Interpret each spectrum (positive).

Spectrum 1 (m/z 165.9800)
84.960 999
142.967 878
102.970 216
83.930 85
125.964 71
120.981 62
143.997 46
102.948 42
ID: Likely inorganic or metal-containing ion. (p = 0.80). It comes off at 302 s.

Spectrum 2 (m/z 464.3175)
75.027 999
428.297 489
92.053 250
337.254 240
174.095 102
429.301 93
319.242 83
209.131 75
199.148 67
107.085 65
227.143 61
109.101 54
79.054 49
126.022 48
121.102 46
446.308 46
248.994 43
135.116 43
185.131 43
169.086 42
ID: Ion formula probably C27H46NO3S+. This scan alone may not settle the call. (p = 0.84). It comes off at 308 s.
Peak formulas, by exact mass: 446.308 C27H44NO2S+; 428.297 C27H42NOS+; 319.242 C24H31+; 227.143 C16H19O+; 209.131 C16H17+; 199.148 C15H19+; 174.095 C8H16NOS+; 169.086 C9H13O3+; 135.116 C10H15+; 126.022 C2H8NO3S+; 121.102 C9H13+; 109.101 C8H13+; 107.085 C8H11+; 92.053 C3H10NS+; 79.054 C6H7+; 75.027 C3H7S+

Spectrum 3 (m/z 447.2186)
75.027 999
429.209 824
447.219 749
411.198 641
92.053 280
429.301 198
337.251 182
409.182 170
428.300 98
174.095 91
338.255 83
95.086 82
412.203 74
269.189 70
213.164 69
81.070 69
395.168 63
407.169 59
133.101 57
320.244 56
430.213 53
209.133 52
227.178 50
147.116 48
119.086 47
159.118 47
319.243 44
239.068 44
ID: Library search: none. No confident formula. Mass differences fit H2O to 429.209, 2 H2O to 411.198. Low-mass fragments fit 133.101 C10H13+, 95.086 C7H11+, 81.070 C6H9+. It comes off at 309 s.

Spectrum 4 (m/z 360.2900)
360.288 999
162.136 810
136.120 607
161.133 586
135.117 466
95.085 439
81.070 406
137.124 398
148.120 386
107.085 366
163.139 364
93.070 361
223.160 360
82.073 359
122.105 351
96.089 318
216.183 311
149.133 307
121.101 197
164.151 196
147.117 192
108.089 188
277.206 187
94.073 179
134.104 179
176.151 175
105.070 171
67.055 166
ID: Ion formula probably C23H38NO2+. This scan alone may not settle the call. It comes off at 309 s.

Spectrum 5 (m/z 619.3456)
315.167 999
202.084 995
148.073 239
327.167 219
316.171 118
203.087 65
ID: [M+Na]+ of C33H48N4O6, probably Stercobilinogen, CCC1C(=O)NC(Cc2[nH]c(Cc3[nH]c(CC4NC(=O)C(C)C4CC)c(C)c3CCC(=O)O)c(CCC(=O)O)c2C)C1C. (p = 0.77). It comes off at 309 s.
Chance of each structure for C33H48N4O6 [M+Na]+: Stercobilinogen, CCC1C(=O)NC(Cc2[nH]c(Cc3[nH]c(CC4NC(=O)C(C)C4CC)c(C)c3CCC(=O)O)c(CCC(=O)O)c2C)C1C (0.77); not listed (0.23)
Peak formulas, by exact mass: 202.084 C10H13NNaO2+; 148.073 C7H11NNaO+

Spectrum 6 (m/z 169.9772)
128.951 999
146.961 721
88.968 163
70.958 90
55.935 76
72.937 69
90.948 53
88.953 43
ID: Likely inorganic or metal-containing ion. (p = 0.80). It comes off at 312 s.

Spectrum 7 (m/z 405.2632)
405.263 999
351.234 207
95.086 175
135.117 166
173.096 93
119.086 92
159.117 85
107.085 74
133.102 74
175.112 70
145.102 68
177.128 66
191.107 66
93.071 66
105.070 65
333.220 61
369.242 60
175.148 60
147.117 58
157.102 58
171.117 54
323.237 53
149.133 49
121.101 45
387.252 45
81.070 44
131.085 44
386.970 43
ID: C24H37O5+; most likely C24H36O5 as [M+H]+. No structure assigned. Likely class: Steroids and steroid derivatives. (p = 0.92). It comes off at 314 s.
Peak formulas, by exact mass: 405.263 C24H37O5+ (precursor); 387.252 C24H35O4+; 369.242 C24H33O3+; 333.220 C24H29O+; 323.237 C23H31O+; 191.107 C12H15O2+; 177.128 C12H17O+; 175.148 C13H19+; 175.112 C12H15O+; 173.096 C12H13O+; 171.117 C13H15+; 159.117 C12H15+; 149.133 C11H17+; 147.117 C11H15+; 145.102 C11H13+; 135.117 C10H15+; 133.102 C10H13+; 131.085 C10H11+; 121.101 C9H13+; 119.086 C9H11+; 107.085 C8H11+; 105.070 C8H9+; 95.086 C7H11+; 93.071 C7H9+; 81.070 C6H9+

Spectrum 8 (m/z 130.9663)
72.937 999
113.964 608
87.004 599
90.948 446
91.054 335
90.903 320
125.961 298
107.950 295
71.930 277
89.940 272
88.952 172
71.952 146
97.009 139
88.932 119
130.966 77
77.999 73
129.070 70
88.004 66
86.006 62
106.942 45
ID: Likely inorganic or metal-containing ion. (p = 0.80). It comes off at 317 s.

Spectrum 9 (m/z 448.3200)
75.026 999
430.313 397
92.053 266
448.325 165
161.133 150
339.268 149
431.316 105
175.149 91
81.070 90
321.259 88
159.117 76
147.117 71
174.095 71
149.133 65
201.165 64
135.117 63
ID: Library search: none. No confident formula. Low-mass fragments fit 161.133 C12H17+, 159.117 C12H15+, 149.133 C11H17+, 147.117 C11H15+, 135.117 C10H15+, 81.070 C6H9+. It comes off at 317 s.

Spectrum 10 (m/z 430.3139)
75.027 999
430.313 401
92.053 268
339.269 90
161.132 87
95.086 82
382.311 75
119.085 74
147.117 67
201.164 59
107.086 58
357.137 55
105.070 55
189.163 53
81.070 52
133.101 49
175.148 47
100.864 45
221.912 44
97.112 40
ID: C27H44NOS+; most likely C27H47NO3S as [M+H-2H2O]+. No structure assigned. (p = 0.78). It comes off at 319 s.
Chance of each structure for C27H47NO3S [M+H-2H2O]+: CSCCNC(=O)CCC(C)C1CCC2C3C(O)CC4CC(O)CCC4(C)C3CCC12C (0.24); CSCCNC(=O)CCC(C)C1CCC2C3CC(O)C4CC(O)CCC4(C)C3CCC12C (in silico) (0.11); CSCCNC(=O)CCC(C)C1CCC2C3CCC4CC(O)CCC4(C)C3CC(O)C12C (0.04); not listed (0.61)
Peak formulas, by exact mass: 430.313 C27H44NOS+ (precursor); 382.311 C26H40NO+; 339.269 C24H35O+; 201.164 C15H21+; 189.163 C14H21+; 175.148 C13H19+; 161.132 C12H17+; 147.117 C11H15+; 133.101 C10H13+; 119.085 C9H11+; 107.086 C8H11+; 105.070 C8H9+; 95.086 C7H11+; 92.053 C3H10NS+; 81.070 C6H9+; 75.027 C3H7S+

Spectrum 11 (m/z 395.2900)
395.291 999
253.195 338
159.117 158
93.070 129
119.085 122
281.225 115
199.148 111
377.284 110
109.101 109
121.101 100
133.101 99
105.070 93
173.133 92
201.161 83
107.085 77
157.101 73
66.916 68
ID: Ion formula probably C22H39N2O4+. (p = 0.87). It comes off at 319 s.
Peak formulas, by exact mass: 395.291 C22H39N2O4+ (precursor); 281.225 C21H29+; 253.195 C19H25+; 199.148 C15H19+; 173.133 C13H17+; 159.117 C12H15+; 157.101 C12H13+; 133.101 C10H13+; 121.101 C9H13+; 119.085 C9H11+; 109.101 C8H13+; 107.085 C8H11+; 105.070 C8H9+; 93.070 C7H9+

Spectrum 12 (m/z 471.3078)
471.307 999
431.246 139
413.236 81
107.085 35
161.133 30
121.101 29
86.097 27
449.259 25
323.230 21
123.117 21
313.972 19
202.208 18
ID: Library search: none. No confident formula. Low-mass fragments fit 161.133 C12H17+, 123.117 C9H15+, 121.101 C9H13+, 107.085 C8H11+, 86.097 C5H12N+. Possible markers: 86.097 (leucine or isoleucine immonium). It comes off at 319 s.

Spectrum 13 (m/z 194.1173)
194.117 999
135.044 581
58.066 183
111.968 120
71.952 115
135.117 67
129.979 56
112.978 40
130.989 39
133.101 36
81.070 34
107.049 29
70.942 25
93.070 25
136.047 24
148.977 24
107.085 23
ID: C11H16NO2+; most likely C11H16NO2 as [M]+. No structure assigned. (p = 0.79). It comes off at 321 s.
Chance of each structure for C11H16NO2 [M]+: (4-carboxyphenyl)methyl-trimethylazanium, C[N+](C)(C)Cc1ccc(C(=O)O)cc1 (0.48); (3-carboxyphenyl)methyl-trimethylazanium, C[N+](C)(C)Cc1cccc(C(=O)O)c1 (0.03); not listed (0.49)
Peak formulas, by exact mass: 194.117 C11H16NO2+ (precursor); 135.117 C10H15+; 135.044 C8H7O2+; 133.101 C10H13+; 107.085 C8H11+; 107.049 C7H7O+; 93.070 C7H9+; 81.070 C6H9+; 58.066 C3H8N+

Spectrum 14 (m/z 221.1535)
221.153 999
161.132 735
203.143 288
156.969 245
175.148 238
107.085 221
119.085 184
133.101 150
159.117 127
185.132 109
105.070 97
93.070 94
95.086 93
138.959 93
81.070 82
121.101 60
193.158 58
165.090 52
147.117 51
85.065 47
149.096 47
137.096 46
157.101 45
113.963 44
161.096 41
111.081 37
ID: C14H21O2+; most likely C14H20O2 as [M+H]+. No structure assigned. (p = 0.88). It comes off at 322 s.
Chance of each structure for C14H20O2 [M+H]+: C=C1CCCC2(C)CC3OC(=O)CC3CC12 (0.10); not listed (0.90)
Peak formulas, by exact mass: 221.153 C14H21O2+ (precursor); 203.143 C14H19O+; 193.158 C13H21O+; 185.132 C14H17+; 175.148 C13H19+; 165.090 C10H13O2+; 161.132 C12H17+; 161.096 C11H13O+; 159.117 C12H15+; 157.101 C12H13+; 149.096 C10H13O+; 147.117 C11H15+; 137.096 C9H13O+; 133.101 C10H13+; 121.101 C9H13+; 119.085 C9H11+; 111.081 C7H11O+; 107.085 C8H11+; 105.070 C8H9+; 95.086 C7H11+; 93.070 C7H9+; 85.065 C5H9O+; 81.070 C6H9+

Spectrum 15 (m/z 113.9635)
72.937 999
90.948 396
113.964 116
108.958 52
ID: Likely iron adduct ion: FeC2H4NO+. (p = 0.97). It comes off at 326 s.

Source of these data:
Sample origin: Rattus
MS platform: Q Exactive
Preparation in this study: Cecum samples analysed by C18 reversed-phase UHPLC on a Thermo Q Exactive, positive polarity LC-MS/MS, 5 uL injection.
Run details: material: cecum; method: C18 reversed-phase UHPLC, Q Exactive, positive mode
Study: SEED - Rat Cecum
Keywords: SEED, CMI, rat, cecum
